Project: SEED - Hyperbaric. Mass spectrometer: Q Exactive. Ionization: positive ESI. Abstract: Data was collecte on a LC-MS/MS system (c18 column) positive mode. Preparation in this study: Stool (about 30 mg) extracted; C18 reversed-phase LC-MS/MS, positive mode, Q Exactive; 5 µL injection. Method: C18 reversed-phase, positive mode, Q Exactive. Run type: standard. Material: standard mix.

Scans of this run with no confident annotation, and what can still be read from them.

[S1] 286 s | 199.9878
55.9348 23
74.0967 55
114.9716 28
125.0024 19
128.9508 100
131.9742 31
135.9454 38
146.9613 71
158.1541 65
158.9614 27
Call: Likely inorganic or metal-containing ion. Estimated probability 0.80.

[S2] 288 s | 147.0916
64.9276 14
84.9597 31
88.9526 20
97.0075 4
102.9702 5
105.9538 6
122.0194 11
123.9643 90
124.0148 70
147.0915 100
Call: Tentative composition C9H11N2+. This spectrum alone may not be enough to confirm it. Some main peaks are unassigned, so the spectrum may be mixed.

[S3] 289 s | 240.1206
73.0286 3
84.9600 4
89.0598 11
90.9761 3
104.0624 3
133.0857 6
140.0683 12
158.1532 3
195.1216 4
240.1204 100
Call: Ion C10H19NNaO4+, likely [M+Na]+ of C10H19NO4; structure open. Estimated probability 0.74.
Peaks: 73.0286: C3H5O2+; 89.0598: C4H9O2+; 104.0624: C8H8+•; 133.0857: C6H13O3+; 140.0683: C5H11NNaO2+; 240.1204: C10H19NNaO4+ (precursor)
Chance of each structure for C10H19NO4 [M+Na]+: Di-tert-butyl-iminodicarboxylate, CC(C)(C)OC(=O)NC(=O)OC(C)(C)C: 0.12; none of these: 0.88

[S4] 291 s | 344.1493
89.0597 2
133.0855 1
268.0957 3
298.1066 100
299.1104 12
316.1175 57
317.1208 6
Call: Ion C19H22NO5+, likely [M+H]+ of C19H21NO5; structure open. Estimated probability 0.85.
Peaks: 298.1066: C17H16NO4+ loss of C2H6O; 316.1175: C17H18NO5+ loss of C2H4

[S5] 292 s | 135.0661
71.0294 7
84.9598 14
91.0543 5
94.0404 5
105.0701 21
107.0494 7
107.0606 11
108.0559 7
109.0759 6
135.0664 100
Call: Tentative composition C6H7N4+.

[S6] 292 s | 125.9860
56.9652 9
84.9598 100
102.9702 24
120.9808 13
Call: Likely calcium adduct ion: CaC3H4NO2+. Estimated probability 0.65.

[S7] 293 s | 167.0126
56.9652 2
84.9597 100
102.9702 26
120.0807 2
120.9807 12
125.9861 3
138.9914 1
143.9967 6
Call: Likely inorganic or metal-containing ion. Estimated probability 0.80.

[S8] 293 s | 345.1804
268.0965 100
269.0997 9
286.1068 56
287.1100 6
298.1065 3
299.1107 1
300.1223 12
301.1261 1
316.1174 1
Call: Tentative composition C19H25N2O4+. Estimated probability 0.77.
Peaks: 268.0965: C16H14NO3+ loss of C3H11NO; 286.1068: C16H16NO4+ loss of C3H9N; 300.1223: C17H18NO4+ loss of C2H7N
Chance of each structure for C19H21NO4 [M+NH4]+: CCCOC(=O)c1cccc(N2C(=O)C3C4CCC(C4)C3C2=O)c1: 0.12; CC(C)OC(=O)c1cccc(N2C(=O)C3C4CCC(C4)C3C2=O)c1: 0.08; CC(C)OC(=O)c1cc2cc3c4c(c2oc1=O)CCCN4CCC3: 0.04; none of these: 0.76

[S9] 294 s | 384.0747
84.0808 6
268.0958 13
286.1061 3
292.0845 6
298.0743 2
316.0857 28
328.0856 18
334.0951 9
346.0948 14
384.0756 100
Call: Unknown.

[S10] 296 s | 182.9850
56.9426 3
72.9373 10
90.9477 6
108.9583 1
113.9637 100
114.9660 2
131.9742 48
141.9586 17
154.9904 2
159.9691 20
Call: Likely inorganic or metal-containing ion. Estimated probability 0.80.

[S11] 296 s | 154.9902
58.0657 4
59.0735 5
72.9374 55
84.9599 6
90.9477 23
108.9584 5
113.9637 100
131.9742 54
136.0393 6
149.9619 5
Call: Likely inorganic or metal-containing ion. Estimated probability 0.80.

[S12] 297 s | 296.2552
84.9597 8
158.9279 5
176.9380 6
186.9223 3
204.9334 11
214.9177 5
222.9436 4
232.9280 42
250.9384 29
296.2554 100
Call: Likely inorganic or metal-containing ion. Estimated probability 0.80.

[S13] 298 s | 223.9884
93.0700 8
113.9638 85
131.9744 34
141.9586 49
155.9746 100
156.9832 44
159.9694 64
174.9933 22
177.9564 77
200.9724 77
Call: Likely inorganic or metal-containing ion. Estimated probability 0.80.

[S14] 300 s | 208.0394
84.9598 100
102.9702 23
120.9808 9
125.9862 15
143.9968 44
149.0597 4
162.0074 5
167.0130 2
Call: Likely calcium adduct ion: CaC7H10N3O2+. Estimated probability 0.80.

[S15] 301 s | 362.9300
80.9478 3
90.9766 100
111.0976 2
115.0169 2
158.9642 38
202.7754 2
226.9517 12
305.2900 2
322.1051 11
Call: Likely salt cluster ion: C2H9O10SNa6+. Estimated probability 0.97.

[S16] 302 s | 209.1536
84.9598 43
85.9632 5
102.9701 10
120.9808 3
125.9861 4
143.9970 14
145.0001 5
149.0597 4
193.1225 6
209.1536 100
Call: Tentative composition C13H21O2+. This spectrum alone may not be enough to confirm it.

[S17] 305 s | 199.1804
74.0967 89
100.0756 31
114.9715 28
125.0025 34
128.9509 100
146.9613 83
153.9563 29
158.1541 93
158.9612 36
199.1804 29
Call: Tentative composition C11H23N2O+. Some main peaks are unassigned, so the spectrum may be mixed.

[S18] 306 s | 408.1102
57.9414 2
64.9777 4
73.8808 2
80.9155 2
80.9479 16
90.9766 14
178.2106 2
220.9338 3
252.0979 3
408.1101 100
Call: Composition C18H19N5NaO3S+; not identified further. Another ion of the same compound would help confirm this.

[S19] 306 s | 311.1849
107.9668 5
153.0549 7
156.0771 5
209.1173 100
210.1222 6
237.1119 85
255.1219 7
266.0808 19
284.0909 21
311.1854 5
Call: Ion C17H27O5+, likely [M+H]+ of C17H26O5; structure open. This scan alone may not settle the call. Estimated probability 0.78.
Peaks: 153.0549: C8H9O3+; 209.1173: C12H17O3+; 237.1119: C13H17O4+ loss of C4H10O; 255.1219: C13H19O5+ loss of C4H8; 311.1854: C17H27O5+ (precursor)

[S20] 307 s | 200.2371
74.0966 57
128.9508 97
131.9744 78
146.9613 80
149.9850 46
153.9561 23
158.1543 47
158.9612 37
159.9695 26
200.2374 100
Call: Tentative composition C13H30N+. Some main peaks are unassigned, so the spectrum may be mixed.

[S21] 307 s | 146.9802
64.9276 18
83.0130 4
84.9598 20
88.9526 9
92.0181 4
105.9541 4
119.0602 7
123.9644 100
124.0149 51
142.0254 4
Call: Likely inorganic or metal-containing ion. This scan alone may not settle the call. Estimated probability 0.78.

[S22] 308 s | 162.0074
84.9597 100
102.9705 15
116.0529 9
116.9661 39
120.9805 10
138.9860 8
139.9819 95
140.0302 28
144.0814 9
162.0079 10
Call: Likely inorganic or metal-containing ion. Estimated probability 0.80.

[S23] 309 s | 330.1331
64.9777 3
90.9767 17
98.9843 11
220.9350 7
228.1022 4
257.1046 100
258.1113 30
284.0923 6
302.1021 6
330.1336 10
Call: Tentative composition C18H20NO5+. Estimated probability 0.77.
Peaks: 257.1046: C15H15NO3+•; 258.1113: C15H16NO3+ loss of C3H4O2; 284.0923: C16H14NO4+ loss of C2H6O; 302.1021: C16H16NO5+ loss of C2H4; 330.1336: C18H20NO5+ (precursor)

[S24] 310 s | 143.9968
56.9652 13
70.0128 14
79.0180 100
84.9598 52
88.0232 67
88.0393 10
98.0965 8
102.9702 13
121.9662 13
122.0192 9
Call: Not annotated.

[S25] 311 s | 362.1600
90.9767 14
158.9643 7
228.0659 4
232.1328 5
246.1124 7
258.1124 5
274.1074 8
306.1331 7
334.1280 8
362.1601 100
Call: Tentative composition C19H24NO6+. Estimated probability 0.78.
Peaks: 228.0659: C13H10NO3+; 232.1328: C14H18NO2+; 246.1124: C14H16NO3+; 258.1124: C15H16NO3+; 274.1074: C15H16NO4+ loss of C4H8O2; 306.1331: C16H20NO5+ loss of C3H4O; 334.1280: C17H20NO6+ loss of C2H4; 362.1601: C19H24NO6+ (precursor)

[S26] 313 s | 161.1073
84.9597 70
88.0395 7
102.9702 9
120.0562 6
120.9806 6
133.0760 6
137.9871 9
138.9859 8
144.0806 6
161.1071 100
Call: Tentative composition C10H13N2+. This spectrum alone may not be enough to confirm it.

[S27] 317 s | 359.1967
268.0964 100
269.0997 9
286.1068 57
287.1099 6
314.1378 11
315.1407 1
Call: Tentative composition C20H27N2O4+. Some main peaks are unassigned, so the spectrum may be mixed.

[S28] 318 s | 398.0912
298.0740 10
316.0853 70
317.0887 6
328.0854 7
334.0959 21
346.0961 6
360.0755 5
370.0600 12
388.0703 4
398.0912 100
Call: Ranked ion formulas (unconfirmed): C17H20NO8S+ (88% of fragment height). Mass differences fit C2H4 to 370.0600.

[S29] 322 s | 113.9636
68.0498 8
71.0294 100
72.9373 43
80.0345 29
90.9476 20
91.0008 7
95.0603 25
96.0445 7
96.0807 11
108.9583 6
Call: Unknown.

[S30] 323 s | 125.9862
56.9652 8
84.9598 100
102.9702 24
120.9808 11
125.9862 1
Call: Likely calcium adduct ion: CaC3H4NO2+. Estimated probability 0.65.

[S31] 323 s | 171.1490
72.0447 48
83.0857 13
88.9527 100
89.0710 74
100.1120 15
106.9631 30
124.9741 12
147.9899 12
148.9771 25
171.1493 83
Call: Ion C9H19N2O+, likely [M+H]+ of C9H18N2O; structure open.

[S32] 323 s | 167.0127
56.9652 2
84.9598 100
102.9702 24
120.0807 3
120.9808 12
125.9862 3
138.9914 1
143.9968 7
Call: Likely inorganic or metal-containing ion. Estimated probability 0.80.

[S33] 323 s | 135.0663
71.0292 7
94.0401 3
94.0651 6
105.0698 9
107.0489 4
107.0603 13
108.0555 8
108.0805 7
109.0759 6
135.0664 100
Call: Tentative composition C6H7N4+.

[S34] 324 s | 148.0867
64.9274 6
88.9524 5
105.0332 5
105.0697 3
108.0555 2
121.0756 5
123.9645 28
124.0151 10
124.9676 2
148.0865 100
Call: Tentative composition C8H10N3+. This scan alone may not settle the call.
